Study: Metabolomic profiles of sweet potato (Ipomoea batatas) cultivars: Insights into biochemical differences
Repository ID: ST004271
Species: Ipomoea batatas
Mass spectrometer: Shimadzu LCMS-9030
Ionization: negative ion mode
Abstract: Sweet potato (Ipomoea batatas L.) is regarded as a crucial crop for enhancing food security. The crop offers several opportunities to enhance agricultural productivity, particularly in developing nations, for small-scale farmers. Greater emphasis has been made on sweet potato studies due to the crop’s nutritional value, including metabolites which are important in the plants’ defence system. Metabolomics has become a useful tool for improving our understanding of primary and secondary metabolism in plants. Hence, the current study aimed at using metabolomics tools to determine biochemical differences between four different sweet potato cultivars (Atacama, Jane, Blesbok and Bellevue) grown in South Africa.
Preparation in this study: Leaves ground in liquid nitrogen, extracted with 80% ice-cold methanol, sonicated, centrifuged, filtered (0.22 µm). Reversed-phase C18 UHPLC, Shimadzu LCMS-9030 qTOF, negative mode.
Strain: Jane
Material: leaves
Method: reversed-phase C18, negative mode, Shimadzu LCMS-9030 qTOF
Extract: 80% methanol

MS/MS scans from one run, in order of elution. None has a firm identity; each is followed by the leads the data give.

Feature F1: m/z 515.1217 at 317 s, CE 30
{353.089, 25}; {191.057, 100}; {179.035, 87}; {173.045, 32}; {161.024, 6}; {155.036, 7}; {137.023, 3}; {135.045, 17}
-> [M-H]- of C25H24O12, probably 3,4-di-O-caffeoylquinic acid, O=C(C=Cc1ccc(O)c(O)c1)OC1CC(O)(C(=O)O)CC(O)C1OC(=O)C=Cc1ccc(O)c(O)c1. Class: Organooxygen compounds. Confidence 0.70.
Candidates for C25H24O12 [M-H]-, with the chance of each: 3,4-di-O-caffeoylquinic acid, O=C(C=Cc1ccc(O)c(O)c1)OC1CC(O)(C(=O)O)CC(O)C1OC(=O)C=Cc1ccc(O)c(O)c1 (0.70); Isochlorogenic acid A, O=C(C=Cc1ccc(O)c(O)c1)OC1CC(O)(C(=O)O)CC(OC(=O)C=Cc2ccc(O)c(O)c2)C1O (0.05); something else (0.25)
Peak assignments: 191.057: C7H11O6- quinate; 179.035: C9H7O4- caffeate; 173.045: C7H9O5-; 161.024: C9H5O3-; 155.036: C7H7O4-; 135.045: C8H7O2-

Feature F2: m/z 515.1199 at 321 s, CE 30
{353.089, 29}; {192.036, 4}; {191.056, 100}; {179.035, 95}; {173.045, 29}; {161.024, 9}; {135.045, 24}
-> [M-H]- of C25H24O12, probably 3,4-di-O-caffeoylquinic acid, O=C(C=Cc1ccc(O)c(O)c1)OC1CC(O)(C(=O)O)CC(O)C1OC(=O)C=Cc1ccc(O)c(O)c1. Class: Organooxygen compounds. Confidence 0.70.
Candidates for C25H24O12 [M-H]-, with the chance of each: 3,4-di-O-caffeoylquinic acid, O=C(C=Cc1ccc(O)c(O)c1)OC1CC(O)(C(=O)O)CC(O)C1OC(=O)C=Cc1ccc(O)c(O)c1 (0.70); Isochlorogenic acid A, O=C(C=Cc1ccc(O)c(O)c1)OC1CC(O)(C(=O)O)CC(OC(=O)C=Cc2ccc(O)c(O)c2)C1O (0.05); something else (0.25)
Peak assignments: 353.089: C16H17O9-; 191.056: C7H11O6- quinate; 179.035: C9H7O4- caffeate; 173.045: C7H9O5-; 161.024: C9H5O3-; 135.045: C8H7O2-

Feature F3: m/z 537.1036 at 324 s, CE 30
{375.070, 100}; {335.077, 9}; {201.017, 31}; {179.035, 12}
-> [M+Na-2H]- of C25H24O12, probably 3,4-di-O-caffeoylquinic acid, O=C(C=Cc1ccc(O)c(O)c1)OC1CC(O)(C(=O)O)CC(O)C1OC(=O)C=Cc1ccc(O)c(O)c1. Class: Organooxygen compounds. This ion alone may not settle the call. Confidence 0.73.
Peak assignments: 335.077: C16H15O8-; 201.017: C9H6NaO4-; 179.035: C9H7O4- caffeate

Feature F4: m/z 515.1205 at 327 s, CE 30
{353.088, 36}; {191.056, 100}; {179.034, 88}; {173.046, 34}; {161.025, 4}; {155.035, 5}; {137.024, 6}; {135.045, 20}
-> [M-H]- of C25H24O12, probably 3,4-di-O-caffeoylquinic acid, O=C(C=Cc1ccc(O)c(O)c1)OC1CC(O)(C(=O)O)CC(O)C1OC(=O)C=Cc1ccc(O)c(O)c1. Class: Organooxygen compounds. Confidence 0.70.
Candidates for C25H24O12 [M-H]-, with the chance of each: 3,4-di-O-caffeoylquinic acid, O=C(C=Cc1ccc(O)c(O)c1)OC1CC(O)(C(=O)O)CC(O)C1OC(=O)C=Cc1ccc(O)c(O)c1 (0.70); Isochlorogenic acid A, O=C(C=Cc1ccc(O)c(O)c1)OC1CC(O)(C(=O)O)CC(OC(=O)C=Cc2ccc(O)c(O)c2)C1O (0.05); something else (0.25)
Peak assignments: 353.088: C16H17O9-; 191.056: C7H11O6- quinate; 179.034: C9H7O4- caffeate; 173.046: C7H9O5-; 155.035: C7H7O4-; 137.024: C7H5O3-; 135.045: C8H7O2-

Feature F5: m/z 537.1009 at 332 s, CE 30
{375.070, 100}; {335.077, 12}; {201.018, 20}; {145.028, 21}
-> [M+Na-2H]- of C25H24O12, probably 3,4-di-O-caffeoylquinic acid, O=C(C=Cc1ccc(O)c(O)c1)OC1CC(O)(C(=O)O)CC(O)C1OC(=O)C=Cc1ccc(O)c(O)c1. Class: Organooxygen compounds. This ion alone may not settle the call. Confidence 0.72.
Peak assignments: 335.077: C16H15O8-; 201.018: C9H6NaO4-; 145.028: C7H6NaO2-

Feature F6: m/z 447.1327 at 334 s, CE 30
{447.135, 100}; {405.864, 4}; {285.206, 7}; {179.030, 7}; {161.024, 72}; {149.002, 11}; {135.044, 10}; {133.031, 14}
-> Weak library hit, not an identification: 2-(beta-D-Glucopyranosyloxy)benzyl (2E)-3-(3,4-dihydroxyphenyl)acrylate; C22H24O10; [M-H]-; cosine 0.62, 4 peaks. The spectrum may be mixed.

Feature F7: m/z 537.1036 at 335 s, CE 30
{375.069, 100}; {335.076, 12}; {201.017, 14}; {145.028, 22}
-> [M+Na-2H]- of C25H24O12; best candidate, uncertain: 3,4-di-O-caffeoylquinic acid, O=C(C=Cc1ccc(O)c(O)c1)OC1CC(O)(C(=O)O)CC(O)C1OC(=O)C=Cc1ccc(O)c(O)c1. This ion alone may not settle the call. Confidence 0.66.
Peak assignments: 375.069: C16H16NaO9-; 201.017: C9H6NaO4-; 145.028: C9H5O2-

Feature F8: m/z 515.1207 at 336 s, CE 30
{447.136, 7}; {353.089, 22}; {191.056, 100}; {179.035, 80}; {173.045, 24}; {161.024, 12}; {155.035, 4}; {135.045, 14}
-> [M-H]- of C25H24O12, probably 3,4-di-O-caffeoylquinic acid, O=C(C=Cc1ccc(O)c(O)c1)OC1CC(O)(C(=O)O)CC(O)C1OC(=O)C=Cc1ccc(O)c(O)c1. Class: Organooxygen compounds. Confidence 0.70.
Candidates for C25H24O12 [M-H]-, with the chance of each: 3,4-di-O-caffeoylquinic acid, O=C(C=Cc1ccc(O)c(O)c1)OC1CC(O)(C(=O)O)CC(O)C1OC(=O)C=Cc1ccc(O)c(O)c1 (0.70); Isochlorogenic acid A, O=C(C=Cc1ccc(O)c(O)c1)OC1CC(O)(C(=O)O)CC(OC(=O)C=Cc2ccc(O)c(O)c2)C1O (0.05); something else (0.25)
Peak assignments: 191.056: C7H11O6- quinate; 179.035: C9H7O4- caffeate; 173.045: C7H9O5-; 161.024: C9H5O3-; 155.035: C7H7O4-; 135.045: C8H7O2-

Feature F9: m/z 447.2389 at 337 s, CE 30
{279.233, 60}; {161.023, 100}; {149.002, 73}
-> Likely formula C25H36O7 ([M-H]-, ion C25H35O7-). This scan alone may not settle the call. Confidence 0.92. The spectrum may be mixed.
Peak assignments: 279.233: C18H31O2-; 161.023: C9H5O3-

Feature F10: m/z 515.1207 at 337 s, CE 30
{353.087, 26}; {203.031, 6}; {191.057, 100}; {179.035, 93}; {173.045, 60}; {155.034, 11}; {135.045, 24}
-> [M-H]- of C25H24O12, probably 3,4-di-O-caffeoylquinic acid, O=C(C=Cc1ccc(O)c(O)c1)OC1CC(O)(C(=O)O)CC(O)C1OC(=O)C=Cc1ccc(O)c(O)c1. Confidence 0.70.
Candidates for C25H24O12 [M-H]-, with the chance of each: 3,4-di-O-caffeoylquinic acid, O=C(C=Cc1ccc(O)c(O)c1)OC1CC(O)(C(=O)O)CC(O)C1OC(=O)C=Cc1ccc(O)c(O)c1 (0.70); Isochlorogenic acid A, O=C(C=Cc1ccc(O)c(O)c1)OC1CC(O)(C(=O)O)CC(OC(=O)C=Cc2ccc(O)c(O)c2)C1O (0.05); something else (0.25)
Peak assignments: 353.087: C16H17O9-; 191.057: C7H11O6- quinate; 179.035: C9H7O4- caffeate; 173.045: C7H9O5-; 155.034: C7H7O4-; 135.045: C8H7O2-

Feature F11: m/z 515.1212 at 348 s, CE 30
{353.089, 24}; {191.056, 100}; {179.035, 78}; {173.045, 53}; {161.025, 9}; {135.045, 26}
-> [M-H]- of C25H24O12, probably 3,4-di-O-caffeoylquinic acid, O=C(C=Cc1ccc(O)c(O)c1)OC1CC(O)(C(=O)O)CC(O)C1OC(=O)C=Cc1ccc(O)c(O)c1. Class: Organooxygen compounds. Confidence 0.70.
Candidates for C25H24O12 [M-H]-, with the chance of each: 3,4-di-O-caffeoylquinic acid, O=C(C=Cc1ccc(O)c(O)c1)OC1CC(O)(C(=O)O)CC(O)C1OC(=O)C=Cc1ccc(O)c(O)c1 (0.70); Isochlorogenic acid A, O=C(C=Cc1ccc(O)c(O)c1)OC1CC(O)(C(=O)O)CC(OC(=O)C=Cc2ccc(O)c(O)c2)C1O (0.05); something else (0.25)
Peak assignments: 353.089: C16H17O9-; 191.056: C7H11O6- quinate; 179.035: C9H7O4- caffeate; 173.045: C7H9O5-; 161.025: C9H5O3-; 135.045: C8H7O2-

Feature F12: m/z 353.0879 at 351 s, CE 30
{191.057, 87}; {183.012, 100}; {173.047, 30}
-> Composition C16H17O9-; not identified further. This scan alone may not settle the call.

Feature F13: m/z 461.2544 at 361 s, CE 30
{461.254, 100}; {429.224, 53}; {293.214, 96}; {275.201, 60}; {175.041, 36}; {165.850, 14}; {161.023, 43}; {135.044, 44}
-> Composition C26H37O7-; not identified further. This scan alone may not settle the call.

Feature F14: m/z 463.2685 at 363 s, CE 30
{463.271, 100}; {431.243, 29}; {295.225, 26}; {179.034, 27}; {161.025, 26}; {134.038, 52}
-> Best ion formula, uncertain: C26H39O7-. This scan alone may not settle the call. Confidence 0.80.
Peak assignments: 463.271: precursor; 431.243: C25H35O6- loss of CH4O; 179.034: C9H7O4-; 161.025: C9H5O3-

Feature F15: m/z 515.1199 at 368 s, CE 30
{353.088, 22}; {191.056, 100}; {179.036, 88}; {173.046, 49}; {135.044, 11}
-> [M-H]- of C25H24O12, probably 3,4-di-O-caffeoylquinic acid, O=C(C=Cc1ccc(O)c(O)c1)OC1CC(O)(C(=O)O)CC(O)C1OC(=O)C=Cc1ccc(O)c(O)c1. Class: Organooxygen compounds. Confidence 0.70.
Candidates for C25H24O12 [M-H]-, with the chance of each: 3,4-di-O-caffeoylquinic acid, O=C(C=Cc1ccc(O)c(O)c1)OC1CC(O)(C(=O)O)CC(O)C1OC(=O)C=Cc1ccc(O)c(O)c1 (0.70); Isochlorogenic acid A, O=C(C=Cc1ccc(O)c(O)c1)OC1CC(O)(C(=O)O)CC(OC(=O)C=Cc2ccc(O)c(O)c2)C1O (0.05); something else (0.25)
Peak assignments: 353.088: C16H17O9-; 191.056: C7H11O6- quinate; 179.036: C9H7O4- caffeate; 173.046: C7H9O5-

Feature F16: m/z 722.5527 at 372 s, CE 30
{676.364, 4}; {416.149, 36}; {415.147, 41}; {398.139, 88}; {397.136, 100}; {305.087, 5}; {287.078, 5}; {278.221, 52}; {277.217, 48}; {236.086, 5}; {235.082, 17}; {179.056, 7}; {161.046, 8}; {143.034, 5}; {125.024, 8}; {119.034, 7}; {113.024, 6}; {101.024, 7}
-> Fragments with one fitting formula: 113.024 C5H5O3-, 101.024 C4H5O3-. The spectrum may be mixed.

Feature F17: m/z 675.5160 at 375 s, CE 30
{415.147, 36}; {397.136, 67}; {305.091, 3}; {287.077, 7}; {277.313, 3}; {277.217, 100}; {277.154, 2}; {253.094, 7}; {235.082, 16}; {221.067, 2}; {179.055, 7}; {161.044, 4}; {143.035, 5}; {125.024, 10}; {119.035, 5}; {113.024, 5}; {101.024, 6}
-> Fragments with one fitting formula: 113.024 C5H5O3-, 101.024 C4H5O3-. The spectrum may be mixed.

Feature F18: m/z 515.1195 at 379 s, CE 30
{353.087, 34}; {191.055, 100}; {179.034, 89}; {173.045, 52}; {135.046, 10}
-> [M-H]- of C25H24O12, probably 3,4-di-O-caffeoylquinic acid, O=C(C=Cc1ccc(O)c(O)c1)OC1CC(O)(C(=O)O)CC(O)C1OC(=O)C=Cc1ccc(O)c(O)c1. Confidence 0.70.
Candidates for C25H24O12 [M-H]-, with the chance of each: 3,4-di-O-caffeoylquinic acid, O=C(C=Cc1ccc(O)c(O)c1)OC1CC(O)(C(=O)O)CC(O)C1OC(=O)C=Cc1ccc(O)c(O)c1 (0.70); Isochlorogenic acid A, O=C(C=Cc1ccc(O)c(O)c1)OC1CC(O)(C(=O)O)CC(OC(=O)C=Cc2ccc(O)c(O)c2)C1O (0.05); something else (0.25)
Peak assignments: 353.087: C16H17O9-; 191.055: C7H11O6- quinate; 179.034: C9H7O4- caffeate; 173.045: C7H9O5-; 135.046: C8H7O2-

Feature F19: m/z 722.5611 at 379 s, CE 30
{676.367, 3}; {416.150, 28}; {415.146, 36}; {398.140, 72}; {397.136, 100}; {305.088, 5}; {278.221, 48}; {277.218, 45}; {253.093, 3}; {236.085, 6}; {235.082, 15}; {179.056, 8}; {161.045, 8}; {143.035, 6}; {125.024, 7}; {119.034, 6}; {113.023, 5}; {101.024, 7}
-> Reads as multiply charged ion. This ion alone may not settle the call. Confidence 0.90. The spectrum may be mixed.

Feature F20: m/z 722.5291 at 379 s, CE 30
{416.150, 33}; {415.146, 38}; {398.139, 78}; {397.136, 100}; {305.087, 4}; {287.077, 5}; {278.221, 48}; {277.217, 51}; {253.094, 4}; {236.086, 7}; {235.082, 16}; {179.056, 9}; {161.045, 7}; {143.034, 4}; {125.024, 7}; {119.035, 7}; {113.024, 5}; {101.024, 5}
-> Fragments with one fitting formula: 113.024 C5H5O3-, 101.024 C4H5O3-. The spectrum may be mixed.

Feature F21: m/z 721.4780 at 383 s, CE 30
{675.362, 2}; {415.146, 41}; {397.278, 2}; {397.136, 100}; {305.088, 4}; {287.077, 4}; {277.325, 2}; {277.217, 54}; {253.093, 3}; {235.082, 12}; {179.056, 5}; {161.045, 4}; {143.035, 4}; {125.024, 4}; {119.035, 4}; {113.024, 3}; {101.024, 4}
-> Candidate ion formulas, none certain: C36H70N2O10P-, score 0.21. The spectrum may be mixed.

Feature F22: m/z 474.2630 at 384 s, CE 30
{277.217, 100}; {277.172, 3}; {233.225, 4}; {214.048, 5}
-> Likely the lipid LPE 18:3 (C23H42NO7P, [M-H]-). Confidence 0.84.
Peak assignments: 277.217: C18H29O2-; 214.048: C5H13NO6P-

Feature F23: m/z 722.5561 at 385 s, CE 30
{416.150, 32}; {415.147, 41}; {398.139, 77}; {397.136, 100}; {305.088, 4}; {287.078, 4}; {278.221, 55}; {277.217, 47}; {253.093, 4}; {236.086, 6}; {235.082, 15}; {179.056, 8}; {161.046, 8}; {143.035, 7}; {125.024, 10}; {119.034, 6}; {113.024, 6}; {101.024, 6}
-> Reads as multiply charged ion. This ion alone may not settle the call. Confidence 0.90. The spectrum may be mixed.

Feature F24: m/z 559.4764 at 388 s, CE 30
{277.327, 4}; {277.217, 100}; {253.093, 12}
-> Tentatively CCC=CCC=CCC=CCCCCCCCC(=O)OC(CCCCCCCC)CCCCCCCCC(=O)O or a related isomer (C36H64O4, [M-H]-). Confidence 0.52. The spectrum may be mixed.
Candidates for C36H64O4 [M-H]-, with the chance of each: CCC=CCC=CCC=CCCCCCCCC(=O)OC(CCCCCCCCCCCCCCC)CC(=O)O (0.30); CCC=CCC=CCC=CCCCCCCCC(=O)OC(CCCCCC)CCCCCCCCCCC(=O)O (0.07); CCC=CCC=CCC=CCCCCCCCC(=O)OC(CCCCCCCCC)CCCCCCCC(=O)O (0.06); CCC=CCC=CCC=CCCCCCCCC(=O)OC(CCCCCCCCCCCCCCCC)C(=O)O (0.04); CCC=CCC=CCC=CCCCCCCCC(=O)OC(CCCCCCCC)CCCCCCCCC(=O)O (0.03); something else (0.50)
Peak assignments: 277.217: C18H29O2-

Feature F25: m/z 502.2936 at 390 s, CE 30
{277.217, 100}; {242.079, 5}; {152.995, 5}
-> Best ion formula, uncertain: C25H45NO7P-. Confidence 0.68.
Candidates for C25H46NO7P [M-H]-, with the chance of each: CCC=CCC=CCC=CCCCCCCCC(=O)OCC(O)COP(=O)(O)OCCN(C)C (0.35); something else (0.65)
Peak assignments: 277.217: C18H29O2-; 242.079: C7H17NO6P-
